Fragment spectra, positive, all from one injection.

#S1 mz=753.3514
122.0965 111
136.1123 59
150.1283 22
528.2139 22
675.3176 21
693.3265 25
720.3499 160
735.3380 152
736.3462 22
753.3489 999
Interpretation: Likely formula C42H48N4O9 ([M+H]+, ion C42H49N4O9+). This scan alone may not settle the call. (p = 0.73). RT = 159 s.
Assigned peaks: 122.0965 C8H12N+; 136.1123 C9H14N+; 150.1283 C10H16N+; 528.2139 C30H30N3O6+; 675.3176 C40H43N4O6+; 693.3265 C40H45N4O7+; 735.3380 C42H47N4O8+; 736.3462 C42H48N4O8+•; 753.3489 precursor

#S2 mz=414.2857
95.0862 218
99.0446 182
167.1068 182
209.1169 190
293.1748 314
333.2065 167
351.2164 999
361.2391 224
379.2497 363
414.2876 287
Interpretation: Mass differences fit H2O + NH3 to 379.2497. Tentative formulas, best first: C22H40NO6+ 0.73. Assuming C22H40NO6+: fragment formulas: 379.2497 C22H35O5+, 361.2391 C22H33O4+, 351.2164 C20H31O5+, 333.2065 C20H29O4+, 209.1169 C12H17O3+, 167.1068 C10H15O2+, 99.0446 C5H7O2+, 95.0862 C7H11+. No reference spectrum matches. RT = 159 s

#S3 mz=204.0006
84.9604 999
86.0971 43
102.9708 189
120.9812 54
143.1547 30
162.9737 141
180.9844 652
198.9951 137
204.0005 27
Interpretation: Likely inorganic or metal-containing ion. (p = 0.80). RT = 162 s

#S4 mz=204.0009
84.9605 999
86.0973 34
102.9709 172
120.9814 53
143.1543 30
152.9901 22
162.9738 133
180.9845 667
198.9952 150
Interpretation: Likely inorganic or metal-containing ion. (p = 0.80). RT = 164 s

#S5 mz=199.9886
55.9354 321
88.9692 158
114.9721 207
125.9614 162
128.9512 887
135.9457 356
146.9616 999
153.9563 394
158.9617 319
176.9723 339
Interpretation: Likely inorganic or metal-containing ion. (p = 0.80). RT = 164 s

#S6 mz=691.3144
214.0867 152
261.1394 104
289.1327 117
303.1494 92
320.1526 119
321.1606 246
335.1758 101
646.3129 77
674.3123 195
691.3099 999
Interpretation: No confident formula. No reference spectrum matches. RT = 164 s

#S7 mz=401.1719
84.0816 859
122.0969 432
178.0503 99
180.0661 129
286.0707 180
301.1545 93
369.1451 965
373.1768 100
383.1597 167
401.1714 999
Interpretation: Likely formula C21H24N2O6 ([M+H]+, ion C21H25N2O6+). (p = 0.83). RT = 165 s.
Assigned peaks: 84.0816 C5H10N+; 122.0969 C8H12N+; 178.0503 C9H8NO3+; 180.0661 C9H10NO3+; 286.0707 C15H12NO5+; 301.1545 C17H21N2O3+; 369.1451 C20H21N2O5+; 373.1768 C20H25N2O5+; 383.1597 C21H23N2O5+; 401.1714 precursor

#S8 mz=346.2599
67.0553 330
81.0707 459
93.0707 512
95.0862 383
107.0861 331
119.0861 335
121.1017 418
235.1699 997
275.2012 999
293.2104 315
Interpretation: Tentatively the lipid FA 18:2;O3 (C18H32O5, [M+NH4]+). (p = 0.53). RT = 166 s.
Assigned peaks: 67.0553 C5H7+; 81.0707 C6H9+; 93.0707 C7H9+; 95.0862 C7H11+; 107.0861 C8H11+; 119.0861 C9H11+; 121.1017 C9H13+; 235.1699 C15H23O2+; 275.2012 C18H27O2+; 293.2104 C18H29O3+

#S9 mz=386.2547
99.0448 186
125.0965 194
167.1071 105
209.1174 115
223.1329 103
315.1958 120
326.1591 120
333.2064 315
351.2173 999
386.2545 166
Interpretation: Tentative composition C20H36NO6+. (p = 0.85). RT = 166 s.
Assigned peaks: 99.0448 C5H7O2+; 125.0965 C8H13O+; 167.1071 C10H15O2+; 209.1174 C12H17O3+; 223.1329 C13H19O3+; 315.1958 C20H27O3+; 333.2064 C20H29O4+; 351.2173 C20H31O5+; 386.2545 precursor

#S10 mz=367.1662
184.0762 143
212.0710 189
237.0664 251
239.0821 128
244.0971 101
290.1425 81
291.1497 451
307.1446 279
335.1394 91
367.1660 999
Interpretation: Mass differences fit CH4O to 335.1394, C2H4O2 to 307.1446. Tentative formulas, best first: C21H23N2O4+ 0.73. Top candidate: [M+H]+ of C21H22N2O4. Assuming C21H23N2O4+: fragment formulas: 335.1394 C20H19N2O3+, 307.1446 C19H19N2O2+, 291.1497 C19H19N2O+, 244.0971 C14H14NO3+, 239.0821 C14H11N2O2+, 237.0664 C14H9N2O2+, 212.0710 C13H10NO2+, 184.0762 C12H10NO+. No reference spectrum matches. RT = 166 s

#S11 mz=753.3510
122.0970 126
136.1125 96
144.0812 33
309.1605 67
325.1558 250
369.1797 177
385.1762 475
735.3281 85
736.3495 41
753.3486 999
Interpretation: Likely formula C42H48N4O9 ([M+H]+, ion C42H49N4O9+). This scan alone may not settle the call. (p = 0.72). RT = 168 s.
Assigned peaks: 122.0970 C8H12N+; 136.1125 C9H14N+; 144.0812 C10H10N+; 309.1605 C19H21N2O2+; 325.1558 C19H21N2O3+; 385.1762 C21H25N2O5+; 753.3486 precursor

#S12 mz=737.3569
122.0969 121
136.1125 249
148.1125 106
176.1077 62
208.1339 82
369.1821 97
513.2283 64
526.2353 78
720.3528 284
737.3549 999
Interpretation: Likely formula C42H48N4O8 ([M+H]+, ion C42H49N4O8+). (p = 0.71). RT = 168 s.
Assigned peaks: 122.0969 C8H12N+; 136.1125 C9H14N+; 148.1125 C10H14N+; 176.1077 C11H14NO+; 208.1339 C12H18NO2+; 369.1821 C21H25N2O4+; 526.2353 C31H32N3O5+; 720.3528 C42H48N4O7+•; 737.3549 precursor

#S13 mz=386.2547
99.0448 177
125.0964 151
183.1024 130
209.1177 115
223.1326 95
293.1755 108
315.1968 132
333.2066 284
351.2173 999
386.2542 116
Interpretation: Tentative composition C20H36NO6+. (p = 0.85). RT = 169 s.
Assigned peaks: 99.0448 C5H7O2+; 125.0964 C8H13O+; 183.1024 C10H15O3+; 209.1177 C12H17O3+; 223.1326 C13H19O3+; 293.1755 C17H25O4+; 315.1968 C20H27O3+; 333.2066 C20H29O4+; 351.2173 C20H31O5+; 386.2542 precursor

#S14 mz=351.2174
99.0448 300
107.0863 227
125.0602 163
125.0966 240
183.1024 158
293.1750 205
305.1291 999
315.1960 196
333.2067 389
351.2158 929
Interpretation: The ion is C20H31O5+. (p = 1.00). RT = 169 s.
Assigned peaks: 99.0448 C5H7O2+; 107.0863 C8H11+; 125.0602 C7H9O2+; 125.0966 C8H13O+; 183.1024 C10H15O3+; 293.1750 C17H25O4+; 315.1960 C20H27O3+; 333.2067 C20H29O4+; 351.2158 precursor

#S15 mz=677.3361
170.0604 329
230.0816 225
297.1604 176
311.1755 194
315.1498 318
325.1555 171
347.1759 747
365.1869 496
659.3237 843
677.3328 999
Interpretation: Tentative formulas, best first: C27H53N2O17+ 0.18. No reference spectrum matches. RT = 169 s

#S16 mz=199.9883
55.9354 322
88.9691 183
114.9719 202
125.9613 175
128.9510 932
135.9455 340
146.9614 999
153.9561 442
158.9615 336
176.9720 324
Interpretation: Likely inorganic or metal-containing ion. (p = 0.80). RT = 170 s

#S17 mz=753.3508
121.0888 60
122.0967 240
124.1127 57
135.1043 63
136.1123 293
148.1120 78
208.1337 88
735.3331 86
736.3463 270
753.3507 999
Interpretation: Tentative composition C42H49N4O9+. (p = 0.57). RT = 170 s.
Assigned peaks: 121.0888 C8H11N+•; 122.0967 C8H12N+; 124.1127 C8H14N+; 135.1043 C9H13N+•; 136.1123 C9H14N+; 148.1120 C10H14N+; 208.1337 C12H18NO2+; 736.3463 C42H48N4O8+•; 753.3507 precursor

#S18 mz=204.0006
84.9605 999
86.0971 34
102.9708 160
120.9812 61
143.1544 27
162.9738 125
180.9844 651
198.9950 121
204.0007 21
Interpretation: Likely inorganic or metal-containing ion. (p = 0.80). RT = 171 s

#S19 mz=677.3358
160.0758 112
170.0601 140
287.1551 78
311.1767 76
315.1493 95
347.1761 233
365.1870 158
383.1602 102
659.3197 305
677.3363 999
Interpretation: No confident formula. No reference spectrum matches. RT = 172 s

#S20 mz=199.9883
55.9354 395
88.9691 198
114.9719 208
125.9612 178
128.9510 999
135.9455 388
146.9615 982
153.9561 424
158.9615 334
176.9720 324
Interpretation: Likely inorganic or metal-containing ion. (p = 0.80). RT = 173 s

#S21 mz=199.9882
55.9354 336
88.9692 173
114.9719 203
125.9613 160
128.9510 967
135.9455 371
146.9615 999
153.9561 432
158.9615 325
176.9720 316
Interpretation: Likely inorganic or metal-containing ion. (p = 0.80). RT = 177 s

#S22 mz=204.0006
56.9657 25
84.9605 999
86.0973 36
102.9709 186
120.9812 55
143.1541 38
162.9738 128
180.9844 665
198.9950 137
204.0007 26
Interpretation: Likely inorganic or metal-containing ion. (p = 0.80). RT = 178 s

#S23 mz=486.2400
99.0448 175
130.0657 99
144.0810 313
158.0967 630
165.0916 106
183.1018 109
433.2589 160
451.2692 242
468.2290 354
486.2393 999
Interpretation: Tentative composition C29H32N3O4+. (p = 0.63). RT = 178 s.
Assigned peaks: 99.0448 C5H7O2+; 130.0657 C9H8N+; 144.0810 C10H10N+; 158.0967 C11H12N+; 165.0916 C10H13O2+; 183.1018 C10H15O3+; 468.2290 C29H30N3O3+; 486.2393 precursor

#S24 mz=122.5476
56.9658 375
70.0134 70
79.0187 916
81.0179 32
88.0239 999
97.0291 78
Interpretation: No confident formula. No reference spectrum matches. RT = 179 s

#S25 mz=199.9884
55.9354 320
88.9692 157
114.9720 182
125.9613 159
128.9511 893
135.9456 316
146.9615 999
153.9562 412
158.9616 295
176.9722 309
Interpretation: Likely inorganic or metal-containing ion. (p = 0.80). RT = 179 s

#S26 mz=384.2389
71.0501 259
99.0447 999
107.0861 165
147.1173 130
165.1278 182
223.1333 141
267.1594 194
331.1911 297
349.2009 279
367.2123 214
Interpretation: Likely formula C20H30O6 ([M+NH4]+, ion C20H34NO6+). This scan alone may not settle the call. (p = 0.86). RT = 180 s.
Assigned peaks: 71.0501 C4H7O+; 99.0447 C5H7O2+; 107.0861 C8H11+; 147.1173 C11H15+; 165.1278 C11H17O+; 223.1333 C13H19O3+; 267.1594 C15H23O4+; 331.1911 C20H27O4+; 349.2009 C20H29O5+; 367.2123 C20H31O6+

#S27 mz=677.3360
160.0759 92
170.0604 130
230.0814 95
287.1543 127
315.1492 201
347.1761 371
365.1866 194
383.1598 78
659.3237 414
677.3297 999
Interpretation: Tentative formulas, best first: C38H50N2O7P+ 0.14. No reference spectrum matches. RT = 180 s

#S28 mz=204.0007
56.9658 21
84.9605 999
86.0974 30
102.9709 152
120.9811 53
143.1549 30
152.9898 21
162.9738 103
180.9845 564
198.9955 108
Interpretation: Likely inorganic or metal-containing ion. (p = 0.80). RT = 181 s

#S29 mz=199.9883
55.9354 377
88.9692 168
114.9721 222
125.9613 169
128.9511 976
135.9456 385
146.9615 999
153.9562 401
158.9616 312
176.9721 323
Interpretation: Likely inorganic or metal-containing ion. (p = 0.80). RT = 182 s

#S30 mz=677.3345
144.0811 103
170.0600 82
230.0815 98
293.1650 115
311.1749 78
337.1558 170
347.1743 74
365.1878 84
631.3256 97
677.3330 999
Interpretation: By mass alone: 144.0811 C10H10N+. No confident formula. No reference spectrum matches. RT = 182 s

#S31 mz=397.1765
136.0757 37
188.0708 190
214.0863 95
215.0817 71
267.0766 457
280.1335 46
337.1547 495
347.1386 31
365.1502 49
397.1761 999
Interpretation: Likely formula C22H24N2O5 ([M+H]+, ion C22H25N2O5+). (p = 0.90). RT = 182 s.
Assigned peaks: 136.0757 C8H10NO+; 188.0708 C11H10NO2+; 214.0863 C13H12NO2+; 215.0817 C12H11N2O2+; 267.0766 C15H11N2O3+; 280.1335 C18H18NO2+; 337.1547 C20H21N2O3+; 347.1386 C21H19N2O3+; 365.1502 C21H21N2O4+; 397.1761 precursor

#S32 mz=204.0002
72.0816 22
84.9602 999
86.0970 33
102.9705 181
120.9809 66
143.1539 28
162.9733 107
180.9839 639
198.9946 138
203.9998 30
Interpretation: Likely inorganic or metal-containing ion. (p = 0.80). RT = 184 s

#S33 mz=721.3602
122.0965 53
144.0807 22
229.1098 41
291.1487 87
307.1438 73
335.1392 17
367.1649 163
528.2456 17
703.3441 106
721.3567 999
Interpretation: By mass alone: 144.0807 C10H10N+, 122.0965 C8H12N+. No confident formula. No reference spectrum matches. RT = 184 s

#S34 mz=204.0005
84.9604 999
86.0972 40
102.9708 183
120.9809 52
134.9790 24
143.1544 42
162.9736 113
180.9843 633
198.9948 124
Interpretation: Likely inorganic or metal-containing ion. (p = 0.80). RT = 187 s

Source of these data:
Species: Tabernaemontana bovina
Mass spectrometer: Q Exactive
Extract: ethyl acetate (100%)
Method: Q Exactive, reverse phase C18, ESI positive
Material: leaves
Title: sdiv ecometabolomics toydataset
Keywords: ecometabolomics
